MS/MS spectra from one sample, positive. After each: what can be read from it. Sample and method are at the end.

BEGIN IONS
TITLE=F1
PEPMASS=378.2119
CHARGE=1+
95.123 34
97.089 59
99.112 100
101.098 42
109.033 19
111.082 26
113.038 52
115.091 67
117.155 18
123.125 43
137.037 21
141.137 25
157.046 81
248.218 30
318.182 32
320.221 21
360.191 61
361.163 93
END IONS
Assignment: Fragments with one fitting formula: 113.038 C9H5+. RT 0.0 min.

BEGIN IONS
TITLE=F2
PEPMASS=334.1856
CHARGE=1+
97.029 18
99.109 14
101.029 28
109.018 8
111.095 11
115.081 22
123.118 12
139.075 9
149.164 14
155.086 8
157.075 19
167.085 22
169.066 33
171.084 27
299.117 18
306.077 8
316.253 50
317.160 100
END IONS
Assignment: Ion formula probably C15H28NO7+. RT 0.1 min.

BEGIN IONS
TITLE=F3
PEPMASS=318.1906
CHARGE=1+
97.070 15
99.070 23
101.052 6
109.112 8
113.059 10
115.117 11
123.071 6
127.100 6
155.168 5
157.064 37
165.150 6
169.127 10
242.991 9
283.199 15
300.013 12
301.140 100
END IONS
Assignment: Ion formula C15H28NO6+; adduct and structure open. This scan alone may not settle the call. Some main peaks are unassigned, so the spectrum may be mixed. RT 0.2 min.

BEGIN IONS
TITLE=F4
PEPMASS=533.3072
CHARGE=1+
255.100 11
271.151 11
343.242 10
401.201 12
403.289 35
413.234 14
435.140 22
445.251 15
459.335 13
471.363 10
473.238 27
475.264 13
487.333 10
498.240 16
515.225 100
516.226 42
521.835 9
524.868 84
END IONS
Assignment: Ion formula probably C28H46NaO8+. This scan alone may not settle the call. Some main peaks are unassigned, so the spectrum may be mixed. RT 0.3 min.

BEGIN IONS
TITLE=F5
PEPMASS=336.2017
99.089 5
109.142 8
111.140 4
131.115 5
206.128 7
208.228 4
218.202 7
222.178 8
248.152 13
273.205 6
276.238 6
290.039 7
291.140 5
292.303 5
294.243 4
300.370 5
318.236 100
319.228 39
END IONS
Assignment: Ion formula probably C15H30NO7+. This ion alone may not settle the call. Some main peaks are unassigned, so the spectrum may be mixed. RT 0.4 min.

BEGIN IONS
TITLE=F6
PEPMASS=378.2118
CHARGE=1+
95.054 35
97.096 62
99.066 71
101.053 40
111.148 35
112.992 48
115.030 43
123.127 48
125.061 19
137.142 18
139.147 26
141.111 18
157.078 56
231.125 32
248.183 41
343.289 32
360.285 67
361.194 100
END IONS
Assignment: No annotation. RT 0.6 min.

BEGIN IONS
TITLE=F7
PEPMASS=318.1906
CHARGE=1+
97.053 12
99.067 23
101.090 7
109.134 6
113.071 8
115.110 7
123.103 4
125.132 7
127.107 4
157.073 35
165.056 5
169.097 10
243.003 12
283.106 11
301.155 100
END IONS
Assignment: Ion formula C15H28NO6+; adduct and structure open. This scan alone may not settle the call. RT 0.6 min.

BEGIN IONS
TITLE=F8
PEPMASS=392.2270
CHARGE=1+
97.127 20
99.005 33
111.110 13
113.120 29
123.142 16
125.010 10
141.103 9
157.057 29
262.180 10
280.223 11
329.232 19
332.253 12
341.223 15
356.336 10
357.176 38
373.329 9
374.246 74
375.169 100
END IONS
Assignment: Fragments with one fitting formula: 141.103 C7H13N2O+. RT 0.7 min.

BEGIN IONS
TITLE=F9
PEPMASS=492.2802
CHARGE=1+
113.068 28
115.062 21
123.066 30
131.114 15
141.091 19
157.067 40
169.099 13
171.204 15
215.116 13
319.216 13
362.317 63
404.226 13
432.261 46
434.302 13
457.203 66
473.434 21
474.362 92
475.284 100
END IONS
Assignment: Precursor loses C2H4O2 to 432.261. Fragments with one fitting formula: 141.091 C8H13O2+, 123.066 C4H11O4+. RT 0.9 min.

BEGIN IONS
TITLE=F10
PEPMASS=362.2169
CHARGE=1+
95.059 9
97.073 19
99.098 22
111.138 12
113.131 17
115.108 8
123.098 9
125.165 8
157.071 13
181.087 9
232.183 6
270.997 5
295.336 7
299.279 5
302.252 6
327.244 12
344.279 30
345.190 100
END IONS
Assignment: Candidate ion formulas, none certain: C17H32NO7+ (score 0.14, explains 14%). Precursor loses NH3 to 345.190. RT 1.2 min.

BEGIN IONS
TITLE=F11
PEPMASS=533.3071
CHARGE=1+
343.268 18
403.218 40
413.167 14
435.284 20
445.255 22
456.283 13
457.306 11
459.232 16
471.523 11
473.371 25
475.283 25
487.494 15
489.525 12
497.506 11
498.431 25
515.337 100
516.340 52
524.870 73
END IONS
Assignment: Ion formula probably C28H46NaO8+. This scan alone may not settle the call. Some main peaks are unassigned, so the spectrum may be mixed. RT 1.4 min.

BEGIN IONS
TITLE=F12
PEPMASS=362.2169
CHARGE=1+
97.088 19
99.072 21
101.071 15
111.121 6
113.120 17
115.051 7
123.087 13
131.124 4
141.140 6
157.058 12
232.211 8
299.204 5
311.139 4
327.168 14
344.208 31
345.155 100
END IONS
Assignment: Precursor loses H2O to 344.208. Fragments with one fitting formula: 115.051 C4H7N2O2+, 101.071 C4H9N2O+. RT 1.6 min.

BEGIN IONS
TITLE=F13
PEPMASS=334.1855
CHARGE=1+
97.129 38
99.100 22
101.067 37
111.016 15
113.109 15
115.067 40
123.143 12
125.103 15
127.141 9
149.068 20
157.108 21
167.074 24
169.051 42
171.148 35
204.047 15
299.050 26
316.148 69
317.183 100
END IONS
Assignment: Fragments with one fitting formula: 157.108 C6H13N4O+. RT 1.6 min.

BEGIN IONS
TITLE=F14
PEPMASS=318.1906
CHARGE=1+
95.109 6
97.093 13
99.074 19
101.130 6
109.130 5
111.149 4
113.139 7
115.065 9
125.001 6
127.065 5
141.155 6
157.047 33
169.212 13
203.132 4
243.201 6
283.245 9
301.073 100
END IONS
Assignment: Ion formula C15H28NO6+; adduct and structure open. This scan alone may not settle the call. Some main peaks are unassigned, so the spectrum may be mixed. RT 1.6 min.

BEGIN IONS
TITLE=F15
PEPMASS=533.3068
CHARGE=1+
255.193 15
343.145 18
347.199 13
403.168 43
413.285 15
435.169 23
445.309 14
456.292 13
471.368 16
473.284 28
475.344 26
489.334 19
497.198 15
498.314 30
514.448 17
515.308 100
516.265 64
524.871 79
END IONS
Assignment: Ion formula probably C28H46NaO8+. This scan alone may not settle the call. Some main peaks are unassigned, so the spectrum may be mixed. RT 1.7 min.

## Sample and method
Organism or sample type: Homo sapiens
MS platform: LTQ Orbitrap Velos
Study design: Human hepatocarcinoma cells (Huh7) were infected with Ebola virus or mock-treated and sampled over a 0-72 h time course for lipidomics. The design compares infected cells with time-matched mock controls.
Run details: material: hepatocarcinoma cell line cells; extract: chloroform/methanol lipid phase (MPLEx); method: lipidomics LC-MS/MS positive mode, LTQ Orbitrap Velos; time: 8 h; treatment: mock infection (no virus)
Title: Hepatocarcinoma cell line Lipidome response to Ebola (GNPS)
Tags: omics, lipidomics, Ebola
